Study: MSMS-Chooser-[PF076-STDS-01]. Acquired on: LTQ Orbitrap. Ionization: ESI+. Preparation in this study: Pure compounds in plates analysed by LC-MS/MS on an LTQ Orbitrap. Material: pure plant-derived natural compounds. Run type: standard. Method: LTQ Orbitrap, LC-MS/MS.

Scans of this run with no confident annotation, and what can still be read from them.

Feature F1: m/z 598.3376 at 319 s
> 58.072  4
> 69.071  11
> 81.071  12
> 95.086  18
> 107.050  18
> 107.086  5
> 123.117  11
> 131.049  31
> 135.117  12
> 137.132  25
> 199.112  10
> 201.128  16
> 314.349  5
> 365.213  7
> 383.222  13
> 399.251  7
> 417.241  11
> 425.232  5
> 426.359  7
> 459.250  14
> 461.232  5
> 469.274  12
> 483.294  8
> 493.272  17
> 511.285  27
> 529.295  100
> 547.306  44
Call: Candidate ion formulas, none certain: C34H48NO8+ (score 0.30, explains 92%); C27H53NO11P+ (score 0.16, explains 100%). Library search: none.

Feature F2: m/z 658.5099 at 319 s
> 87.045  7 = C4H7O2+
> 89.060  100 = C4H9O2+
> 133.086  47 = C6H13O3+
> 177.113  15 = C8H17O4+
> 415.253  4 = C18H39O10+
> 459.280  49 = C20H43O11+
> 641.488  5 = C33H69O11+ (NH3 lost)
> 658.509  33 = precursor
Call: Likely formula C33H68O11 ([M+NH4]+, ion C33H72NO11+). Class: Organooxygen compounds.
Ranked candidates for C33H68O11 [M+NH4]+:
C13-Alcohol-10-ethoxylate, CCCCCCCCCCCCCOCCOCCOCCOCCOCCOCCOCCOCCOCCOCCO: 23%
CCCCCCCCCCCC(C)OCCOCCOCCOCCOCCOCCOCCOCCOCCOCCO: 20%
CC(C)CCCCCCCCCCOCCOCCOCCOCCOCCOCCOCCOCCOCCOCCO: 5%
none of these: 52%

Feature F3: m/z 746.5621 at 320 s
> 59.911  4
> 87.045  12 = C4H7O2+
> 89.060  100 = C4H9O2+
> 133.086  53 = C6H13O3+
> 177.112  7 = C8H17O4+
> 275.914  6
> 367.898  5
> 442.727  5
> 547.331  29 = C24H51O13+
> 566.067  5
> 746.562  32 = precursor
Call: Ion formula probably C37H80NO13+. Class: Organooxygen compounds.
Ranked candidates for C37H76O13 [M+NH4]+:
CCCCCCCCCCCCCOCCOCCOCCOCCOCCOCCOCCOCCOCCOCCOCCOCCO: 16%
CCCCCCCCCCCC(C)OCCOCCOCCOCCOCCOCCOCCOCCOCCOCCOCCOCCO (in silico): 6%
none of these: 78%

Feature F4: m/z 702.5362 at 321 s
> 87.045  11 = C4H7O2+
> 89.060  100 = C4H9O2+
> 133.086  52 = C6H13O3+
> 177.112  16 = C8H17O4+
> 503.307  41 = C22H47O12+
> 702.537  42 = precursor
Call: Likely formula C35H72O12 ([M+NH4]+, ion C35H76NO12+). Class: Organooxygen compounds.
Ranked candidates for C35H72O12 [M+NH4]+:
CCCCCCCCCCCCCOCCOCCOCCOCCOCCOCCOCCOCCOCCOCCOCCO: 46%
CC(C)CCCCCCCCCCOCCOCCOCCOCCOCCOCCOCCOCCOCCOCCOCCO: 4%
none of these: 50%

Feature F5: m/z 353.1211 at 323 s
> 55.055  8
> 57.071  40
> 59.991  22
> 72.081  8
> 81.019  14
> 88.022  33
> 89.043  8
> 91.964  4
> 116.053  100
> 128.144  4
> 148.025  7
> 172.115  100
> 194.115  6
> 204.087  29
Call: No confident formula. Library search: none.

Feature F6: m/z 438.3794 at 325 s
> 67.957  5
> 71.086  5 = C5H11+
> 74.077  4
> 82.936  4
> 89.060  94
> 123.097  4
> 133.086  53
> 151.096  6 = C6H15O4+
> 177.112  8
> 239.149  100 = C10H23O6+
> 263.211  4
> 348.222  4
> 421.353  10 = C23H49O6+ (NH3 lost)
Call: Likely formula C23H48O6 ([M+NH4]+, ion C23H52NO6+). Class: Organooxygen compounds.
Ranked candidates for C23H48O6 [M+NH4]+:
2-[2-[2-[2-(2-tridecoxyethoxy)ethoxy]ethoxy]ethoxy]ethanol, CCCCCCCCCCCCCOCCOCCOCCOCCOCCO: 20%
CCCCCCCCCCCC(C)OCCOCCOCCOCCOCCO (in silico): 11%
none of these: 69%

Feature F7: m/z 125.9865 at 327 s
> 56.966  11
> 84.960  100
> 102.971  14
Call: Reads as calcium adduct ion (CaC3H4NO2+).

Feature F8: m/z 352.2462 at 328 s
> 81.019  100 = CH5O4+
> 90.977  5
> 94.027  18 = C3H5NNaO+
> 108.043  6 = C4H7NNaO+
> 136.074  5 = C6H11NNaO+
> 150.089  16 = C7H13NNaO+
> 165.113  15 = C7H17O4+
> 180.100  9 = C8H15NNaO2+
> 194.115  47 = C9H17NNaO2+
> 210.111  4 = C9H17NNaO3+
Call: Likely formula C18H35NO4 ([M+Na]+, ion C18H35NNaO4+).
Ranked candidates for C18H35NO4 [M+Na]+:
CCCCCCCCC1OOC(CCCCCCCC(N)=O)O1 (in silico): 19%
none of these: 81%

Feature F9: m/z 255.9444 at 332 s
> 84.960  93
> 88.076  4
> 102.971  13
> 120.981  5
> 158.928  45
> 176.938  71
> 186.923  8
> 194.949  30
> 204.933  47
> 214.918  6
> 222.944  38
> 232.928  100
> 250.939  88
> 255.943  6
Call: Reads as inorganic or metal-containing ion.

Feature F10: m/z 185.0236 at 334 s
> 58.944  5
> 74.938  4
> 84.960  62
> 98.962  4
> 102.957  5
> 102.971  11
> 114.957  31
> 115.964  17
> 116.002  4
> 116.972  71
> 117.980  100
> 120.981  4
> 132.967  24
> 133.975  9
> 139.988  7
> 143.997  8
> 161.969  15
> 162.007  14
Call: Reads as inorganic or metal-containing ion.

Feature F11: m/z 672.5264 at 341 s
> 87.045  10 = C4H7O2+
> 89.060  100 = C4H9O2+
> 133.086  39 = C6H13O3+
> 177.112  10 = C8H17O4+
> 178.124  6 = C11H16NO+
> 277.801  6
> 403.784  7
> 445.863  6
> 459.279  42 = C20H43O11+
> 488.187  7
> 490.795  6
> 634.386  7
> 650.229  9
> 672.529  29 = precursor
Call: Likely formula C34H70O11 ([M+NH4]+, ion C34H74NO11+).
Ranked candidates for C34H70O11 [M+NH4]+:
CCCCCCCCCCCCCCOCCOCCOCCOCCOCCOCCOCCOCCOCCOCCO: 28%
CCCCCCCCCCCCC(C)OCCOCCOCCOCCOCCOCCOCCOCCOCCOCCO (in silico): 5%
none of these: 67%

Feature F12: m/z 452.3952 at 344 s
> 89.060  100
> 133.086  43
> 177.113  11
> 193.909  6
> 213.068  5
> 239.149  88 = C10H23O6+
> 309.314  5
> 347.904  5
Call: Likely CCCCCCCCCCCCCCOCCOCCOCCOCCOCCO or a close isomer (C24H50O6, [M+NH4]+).
Ranked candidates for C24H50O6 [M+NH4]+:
CCCCCCCCCCCCCCOCCOCCOCCOCCOCCO: 74%
none of these: 26%

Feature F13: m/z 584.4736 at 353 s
> 57.071  22 = C4H9+
> 71.086  21 = C5H11+
> 73.066  6 = C4H9O+
> 85.102  13 = C6H13+
> 87.045  5 = C4H7O2+
> 89.060  100 = C4H9O2+
> 107.070  4 = C4H11O3+
> 133.086  43 = C6H13O3+
> 177.112  13 = C8H17O4+
> 285.280  5 = C18H37O2+
> 371.227  17 = C16H35O9+
> 567.447  31 = C30H63O9+ (NH3 lost)
> 584.468  22
Call: Likely CCCCCCCCCCCCCCOCCOCCOCCOCCOCCOCCOCCOCCO or a close isomer (C30H62O9, [M+NH4]+).
Ranked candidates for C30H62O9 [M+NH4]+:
CCCCCCCCCCCCCCOCCOCCOCCOCCOCCOCCOCCOCCO: 71%
none of these: 29%

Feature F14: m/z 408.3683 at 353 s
> 57.071  20 = C4H9+
> 68.992  5
> 71.086  22 = C5H11+
> 85.102  11 = C6H13+
> 89.060  100
> 89.991  5
> 98.059  5
> 111.062  6
> 133.086  35
> 155.037  6
> 177.112  10
> 195.123  37 = C8H19O5+
> 326.986  6
> 338.690  6
> 391.342  76 = C22H47O5+ (NH3 lost)
Call: [M+NH4]+ of C22H46O5; a weak lead is 2-[2-[2-(2-tetradecoxyethoxy)ethoxy]ethoxy]ethanol, CCCCCCCCCCCCCCOCCOCCOCCOCCO or something close to it. Class: Organooxygen compounds.
Ranked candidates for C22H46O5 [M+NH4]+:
2-[2-[2-(2-tetradecoxyethoxy)ethoxy]ethoxy]ethanol, CCCCCCCCCCCCCCOCCOCCOCCOCCO: 67%
none of these: 33%

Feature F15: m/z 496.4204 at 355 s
> 57.071  17 = C4H9+
> 71.086  22 = C5H11+
> 85.102  9 = C6H13+
> 89.060  100
> 107.070  5 = C4H11O3+
> 133.086  39
> 177.112  13
> 283.175  31 = C12H27O7+
> 285.277  6
> 479.394  54 = C26H55O7+ (NH3 lost)
> 496.422  12 = precursor
Call: [M+NH4]+ of C26H54O7; a weak lead is 3,6,9,12,15,18-Hexaoxadotriacontan-1-ol, CCCCCCCCCCCCCCOCCOCCOCCOCCOCCOCCO or something close to it. Class: Organooxygen compounds.
Ranked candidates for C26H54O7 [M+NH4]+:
3,6,9,12,15,18-Hexaoxadotriacontan-1-ol, CCCCCCCCCCCCCCOCCOCCOCCOCCOCCOCCO: 57%
none of these: 43%
